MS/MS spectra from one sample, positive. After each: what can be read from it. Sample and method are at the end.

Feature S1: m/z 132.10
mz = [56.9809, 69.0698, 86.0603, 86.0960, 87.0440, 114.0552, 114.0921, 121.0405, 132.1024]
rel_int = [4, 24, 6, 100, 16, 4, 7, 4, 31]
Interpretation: Small ions: 87.0440 C4H7O2+, 86.0960 C5H12N+, 86.0603 C4H8NO+, 69.0698 C5H9+. Possible markers: 86.0960 (leucine or isoleucine immonium). Retention time: 10.0 min.

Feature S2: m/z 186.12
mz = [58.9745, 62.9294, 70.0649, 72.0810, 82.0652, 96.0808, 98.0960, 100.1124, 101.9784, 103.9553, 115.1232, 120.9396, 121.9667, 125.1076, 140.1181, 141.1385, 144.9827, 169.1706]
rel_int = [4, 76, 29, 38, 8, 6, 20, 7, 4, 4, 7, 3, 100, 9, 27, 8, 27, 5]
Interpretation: Small ions: 141.1385 C8H17N2+, 125.1076 C7H13N2+, 115.1232 C6H15N2+, 72.0810 C4H10N+. Retention time: 10.0 min.

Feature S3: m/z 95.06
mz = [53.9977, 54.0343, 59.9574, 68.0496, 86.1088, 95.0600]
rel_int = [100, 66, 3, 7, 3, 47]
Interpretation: Small ions: 68.0496 C4H6N+, 54.0343 C3H4N+. Retention time: 10.0 min.

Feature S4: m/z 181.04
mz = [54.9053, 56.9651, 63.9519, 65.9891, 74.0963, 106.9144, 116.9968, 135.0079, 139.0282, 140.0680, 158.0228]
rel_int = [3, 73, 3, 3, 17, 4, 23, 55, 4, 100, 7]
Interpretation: Likely calcium adduct ion: CaC5H9N4O+. Estimated probability 0.67. Retention time: 10.0 min.

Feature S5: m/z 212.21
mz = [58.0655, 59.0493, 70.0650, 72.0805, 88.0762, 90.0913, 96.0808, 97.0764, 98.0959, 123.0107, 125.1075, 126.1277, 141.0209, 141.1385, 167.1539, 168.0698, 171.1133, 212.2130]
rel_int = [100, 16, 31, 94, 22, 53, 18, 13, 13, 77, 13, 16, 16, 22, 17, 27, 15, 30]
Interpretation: Small ions: 167.1539 C10H19N2+, 141.1385 C8H17N2+, 98.0959 C6H12N+, 72.0805 C4H10N+. Retention time: 10.0 min.

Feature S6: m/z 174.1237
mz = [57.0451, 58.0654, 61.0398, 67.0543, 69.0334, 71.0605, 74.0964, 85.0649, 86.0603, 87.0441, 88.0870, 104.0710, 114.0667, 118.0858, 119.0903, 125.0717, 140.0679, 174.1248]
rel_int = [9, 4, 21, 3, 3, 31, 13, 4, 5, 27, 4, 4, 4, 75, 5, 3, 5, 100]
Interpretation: Small ions: 118.0858 C5H12NO2+, 104.0710 C4H10NO2+, 88.0870 C3H10N3+, 87.0441 C4H7O2+, 86.0603 C4H8NO+, 85.0649 C5H9O+, 74.0964 C4H12N+, 71.0605 C3H7N2+, 57.0451 C2H5N2+. Retention time: 10.0 min.

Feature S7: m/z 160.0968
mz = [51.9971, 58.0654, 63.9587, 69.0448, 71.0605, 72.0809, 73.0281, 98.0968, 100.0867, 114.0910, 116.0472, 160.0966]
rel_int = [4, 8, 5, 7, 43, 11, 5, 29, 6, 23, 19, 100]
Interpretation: Small ions: 100.0867 C4H10N3+, 98.0968 C6H12N+, 73.0281 C3H5O2+, 72.0809 C4H10N+, 58.0654 C3H8N+. Retention time: 10.0 min.

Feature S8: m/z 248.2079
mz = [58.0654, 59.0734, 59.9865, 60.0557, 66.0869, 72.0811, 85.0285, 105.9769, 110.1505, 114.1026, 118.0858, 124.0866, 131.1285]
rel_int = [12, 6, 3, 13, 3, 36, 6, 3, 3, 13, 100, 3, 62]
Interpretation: Small ions: 131.1285 C5H15N4+, 114.1026 C5H12N3+. Retention time: 10.0 min.

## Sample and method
Organism or sample type: Homo sapiens
Acquired on: Q Exactive
Material: urine
Method: pHILIC, Q Exactive, positive mode MS/MS
Extract: chloroform/methanol/water (1:3:1)
Clinical group: resistant hypertension patients
Smoking: ExSmoker
Dataset: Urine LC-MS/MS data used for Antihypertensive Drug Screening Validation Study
